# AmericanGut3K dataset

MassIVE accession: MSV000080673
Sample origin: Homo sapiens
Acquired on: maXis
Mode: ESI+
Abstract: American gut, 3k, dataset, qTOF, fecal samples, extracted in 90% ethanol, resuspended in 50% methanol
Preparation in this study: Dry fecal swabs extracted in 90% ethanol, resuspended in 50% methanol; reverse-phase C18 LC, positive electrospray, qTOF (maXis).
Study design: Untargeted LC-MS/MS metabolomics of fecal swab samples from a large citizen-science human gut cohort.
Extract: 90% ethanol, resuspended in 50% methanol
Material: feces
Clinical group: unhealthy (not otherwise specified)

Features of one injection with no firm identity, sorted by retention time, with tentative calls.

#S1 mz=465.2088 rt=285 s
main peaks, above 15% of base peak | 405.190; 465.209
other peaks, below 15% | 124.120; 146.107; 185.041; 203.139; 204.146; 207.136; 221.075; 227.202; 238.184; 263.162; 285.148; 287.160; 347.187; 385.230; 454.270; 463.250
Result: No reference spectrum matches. Formula: undetermined.

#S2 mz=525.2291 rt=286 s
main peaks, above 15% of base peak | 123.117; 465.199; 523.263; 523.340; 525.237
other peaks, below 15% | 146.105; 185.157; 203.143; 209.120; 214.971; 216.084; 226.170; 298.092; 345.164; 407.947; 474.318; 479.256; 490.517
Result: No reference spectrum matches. Formula: undetermined. Losses from the precursor: C6H12O6 to 345.164.

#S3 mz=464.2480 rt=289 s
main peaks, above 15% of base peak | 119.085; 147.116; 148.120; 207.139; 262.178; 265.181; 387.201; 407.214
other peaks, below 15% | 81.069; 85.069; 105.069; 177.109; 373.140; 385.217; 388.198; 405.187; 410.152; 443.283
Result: Ion formula probably C21H38NO10+. A better scan would help confirm this.

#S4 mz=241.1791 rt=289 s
main peaks, above 15% of base peak | 141.126 [C9H17O+]; 181.156 [C12H21O+ loss of C2H4O2]; 241.179 [precursor]
other peaks, below 15% | 77.035; 79.054 [C6H7+]; 81.067; 85.098; 111.046; 142.126; 163.148 [C12H19+ loss of C2H6O3]; 173.201; 177.162 [C13H21+ loss of CH2O2 + H2O]; 195.142; 199.164; 205.052; 205.156; 223.173; 239.072
Result: Composition C14H25O3+; not identified further. A better scan would help confirm this. (p = 0.95)

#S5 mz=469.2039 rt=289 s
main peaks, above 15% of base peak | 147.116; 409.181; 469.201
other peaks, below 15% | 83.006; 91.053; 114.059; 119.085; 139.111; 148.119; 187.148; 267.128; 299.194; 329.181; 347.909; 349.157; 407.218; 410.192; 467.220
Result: Ion formula probably C21H34NaO10+. A better scan would help confirm this.

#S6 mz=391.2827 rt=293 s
main peaks, above 15% of base peak | 309.256 [C23H33+ loss of CH6O4]; 327.267 [C23H35O+ loss of CH2O2 + H2O]; 337.251 [C24H33O+ loss of 3 H2O]; 355.262 [C24H35O2+ loss of 2 H2O]; 356.265; 373.273; 374.277; 391.283 [precursor]
other peaks, below 15% | 133.100 [C10H13+]; 147.116 [C11H15+]; 159.116 [C12H15+]; 161.131 [C12H17+]; 187.147 [C14H19+]; 199.147 [C15H19+]; 201.162 [C15H21+]; 213.162 [C16H21+]; 215.178 [C16H23+]; 328.269
Result: Tentatively 12-Ketolithocholic acid, CC(CCC(=O)O)C1CCC2C3CCC4CC(O)CCC4(C)C3CC(=O)C12C (C24H38O4, [M+H]+). Class: Steroids and steroid derivatives. (p = 0.59).
Structure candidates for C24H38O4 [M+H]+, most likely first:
- 12-Ketolithocholic acid, CC(CCC(=O)O)C1CCC2C3CCC4CC(O)CCC4(C)C3CC(=O)C12C, p=59%
- CC(CCC(=O)O)C1CCC2C3CCC4CCCCC4(C)C3C(=O)C(O)C12C, p=7%
- 3beta-Hydroxy-11-oxo-5beta-cholan-24-oic Acid, CC(CCC(=O)O)C1CCC2C3CCC4CC(O)CCC4(C)C3C(=O)CC12C, p=4%
- 3a,7k-chenodeoxy-cholic-acid, CC(CCC(=O)O)C1CCC2C3C(=O)CC4CC(O)CCC4(C)C3CCC12C, p=4%
- 7beta-Hydroxy-12-oxo-5beta-cholan-24-oic Acid, CC(CCC(=O)O)C1CCC2C3C(O)CC4CCCCC4(C)C3CC(=O)C12C, p=4%
- not listed, p=22%

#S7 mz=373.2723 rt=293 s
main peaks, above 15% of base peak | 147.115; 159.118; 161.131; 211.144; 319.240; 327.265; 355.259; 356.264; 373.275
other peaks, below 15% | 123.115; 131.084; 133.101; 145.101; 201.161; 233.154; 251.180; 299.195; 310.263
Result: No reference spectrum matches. Formula: undetermined. Losses from the precursor: H2O to 355.259, CH2O2 to 327.265, 3 H2O to 319.240. Low-mass fragments fit 161.131 C12H17+, 133.101 C10H13+, 131.084 C10H11+.

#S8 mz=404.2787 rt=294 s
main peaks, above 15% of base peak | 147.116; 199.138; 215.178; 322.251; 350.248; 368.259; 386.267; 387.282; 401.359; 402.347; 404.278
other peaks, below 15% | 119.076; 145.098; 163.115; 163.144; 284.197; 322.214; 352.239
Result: Composition C24H38NO4+; not identified further.

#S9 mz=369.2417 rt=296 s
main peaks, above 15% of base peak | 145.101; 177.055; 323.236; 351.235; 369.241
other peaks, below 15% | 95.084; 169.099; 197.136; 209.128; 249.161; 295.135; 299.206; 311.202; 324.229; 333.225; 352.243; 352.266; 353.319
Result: Composition C24H33O3+; not identified further.

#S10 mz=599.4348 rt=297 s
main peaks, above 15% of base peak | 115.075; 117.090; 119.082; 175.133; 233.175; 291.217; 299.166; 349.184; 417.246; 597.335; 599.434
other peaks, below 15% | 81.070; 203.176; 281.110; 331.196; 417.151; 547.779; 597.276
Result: Tentatively PPG (10), CC(O)COC(C)COC(C)COC(C)COC(C)COC(C)COC(C)COC(C)COC(C)COC(C)CO (C30H62O11, [M+H]+).

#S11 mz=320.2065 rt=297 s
main peaks, above 15% of base peak | 81.068 [C6H9+]; 123.116 [C9H15+]; 183.140; 243.158 [C13H23O4+ loss of C2H7NO2]
other peaks, below 15% | 82.067; 95.074; 124.116; 135.120; 141.125; 163.145; 164.148; 181.158; 241.178 [C14H25O3+ loss of CH5NO3]; 242.187; 244.163; 256.264; 257.263; 295.880
Result: Ion formula probably C15H30NO6+. This ion alone may not settle the call. (p = 0.79)

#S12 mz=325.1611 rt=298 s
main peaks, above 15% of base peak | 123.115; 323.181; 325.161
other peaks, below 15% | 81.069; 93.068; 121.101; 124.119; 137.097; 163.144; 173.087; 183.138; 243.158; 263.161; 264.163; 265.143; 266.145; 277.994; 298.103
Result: Ion formula probably C15H26NaO6+. A better scan would help confirm this.

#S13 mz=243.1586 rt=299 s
main peaks, above 15% of base peak | 81.069 [C6H9+]; 95.083; 109.100 [C8H13+]; 123.115 [C9H15+]; 179.179; 189.163; 207.171; 225.183
other peaks, below 15% | 85.063 [C5H9O+]; 91.050; 107.084 [C8H11+]; 111.115; 133.100 [C10H13+]; 141.125; 180.182; 188.155; 208.183; 226.185
Result: Ion formula probably C13H23O4+. (p = 0.80).
Structure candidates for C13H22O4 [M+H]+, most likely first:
- methyl 2-(3-acetyloxy-2,2,4-trimethylcyclopentyl)acetate, COC(=O)CC1CC(C)C(OC(C)=O)C1(C)C, p=14%
- COC(=O)CC1CC(C(C)OC(C)=O)C1(C)C, p=6%
- [2-(acetyloxymethyl)cycloheptyl]methyl acetate, CC(=O)OCC1CCCCCC1COC(C)=O, p=3%
- not listed, p=77%

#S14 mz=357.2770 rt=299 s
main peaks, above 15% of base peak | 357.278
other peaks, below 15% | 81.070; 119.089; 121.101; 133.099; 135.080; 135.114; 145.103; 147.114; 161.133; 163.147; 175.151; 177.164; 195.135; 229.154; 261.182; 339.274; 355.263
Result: Composition C24H37O2+; not identified further.

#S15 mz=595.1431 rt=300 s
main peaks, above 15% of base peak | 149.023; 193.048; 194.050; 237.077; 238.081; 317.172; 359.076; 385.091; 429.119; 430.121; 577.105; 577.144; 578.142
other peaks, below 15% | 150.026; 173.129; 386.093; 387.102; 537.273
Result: Composition C30H27O13+; not identified further. A better scan would help confirm this.
